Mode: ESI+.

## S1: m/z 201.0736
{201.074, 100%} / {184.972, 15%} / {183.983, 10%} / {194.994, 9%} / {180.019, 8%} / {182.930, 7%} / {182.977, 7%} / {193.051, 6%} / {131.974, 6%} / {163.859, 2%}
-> Likely inorganic or metal-containing ion. This scan alone may not settle the call. (p = 0.78). Elutes at 77 s.

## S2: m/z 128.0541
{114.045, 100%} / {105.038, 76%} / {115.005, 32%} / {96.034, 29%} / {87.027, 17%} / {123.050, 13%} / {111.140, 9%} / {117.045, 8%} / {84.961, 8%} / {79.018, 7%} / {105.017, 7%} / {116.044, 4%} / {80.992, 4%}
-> Ion formula probably C6H10NS+. This scan alone may not settle the call. Much of the strong signal is not assigned to this ion. Elutes at 54 s.

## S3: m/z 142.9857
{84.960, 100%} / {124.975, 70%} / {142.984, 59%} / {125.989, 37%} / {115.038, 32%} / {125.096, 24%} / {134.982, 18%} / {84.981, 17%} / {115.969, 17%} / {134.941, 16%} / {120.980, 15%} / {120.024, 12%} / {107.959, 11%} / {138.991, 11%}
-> Likely inorganic or metal-containing ion. This scan alone may not settle the call. (p = 0.75). Elutes at 74 s.

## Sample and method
Organism or sample type: Homo sapiens
Mass spectrometer: maXis
Study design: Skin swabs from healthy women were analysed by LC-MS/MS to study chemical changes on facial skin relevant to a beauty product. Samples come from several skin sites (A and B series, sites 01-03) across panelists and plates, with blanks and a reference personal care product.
Sample: clinical group: healthy; method: C18 reverse phase, ESI positive, maXis; extract: ethanol-water 1:1; material: facial skin swab
Dataset: Shiseido skin samples
